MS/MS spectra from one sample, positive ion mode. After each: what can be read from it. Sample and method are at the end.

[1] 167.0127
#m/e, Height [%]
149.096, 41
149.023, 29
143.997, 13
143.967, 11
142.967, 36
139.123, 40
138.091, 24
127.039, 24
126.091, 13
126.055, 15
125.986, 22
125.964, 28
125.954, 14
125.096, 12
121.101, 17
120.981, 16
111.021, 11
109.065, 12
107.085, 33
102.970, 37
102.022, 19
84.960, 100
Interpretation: Unknown. Elutes at 10.2 min.

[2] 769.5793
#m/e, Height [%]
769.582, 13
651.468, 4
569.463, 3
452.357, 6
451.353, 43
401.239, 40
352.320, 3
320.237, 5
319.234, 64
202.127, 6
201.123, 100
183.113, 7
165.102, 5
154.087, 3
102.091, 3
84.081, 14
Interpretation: Small ions: 165.102 C9H13N2O+, 84.081 C5H10N+. Elutes at 10.2 min.

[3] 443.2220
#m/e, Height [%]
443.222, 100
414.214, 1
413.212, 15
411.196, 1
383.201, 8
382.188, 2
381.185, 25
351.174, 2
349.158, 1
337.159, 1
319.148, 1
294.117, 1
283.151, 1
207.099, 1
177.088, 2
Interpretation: Best ion formula, uncertain: C16H32N6NaO7+. Confidence 0.66. Elutes at 10.2 min.
Fragment ions: m/z 294.117 C10H17N5NaO4+; m/z 351.174 C13H24N6NaO4+; m/z 381.185 C14H26N6NaO5+; m/z 383.201 C14H28N6NaO5+; m/z 413.212 C15H30N6NaO6+; m/z 443.222 C16H32N6NaO7+ (precursor)

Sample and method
Species: Micromonospora chokoriensis
Instrument: Q Exactive
Extract: Bligh and Dyer extraction, lower layer, methanol reconstituted
Method: Q Exactive
Medium: A1 agar
Project: Micromonospora DesFerrioxamines
MassIVE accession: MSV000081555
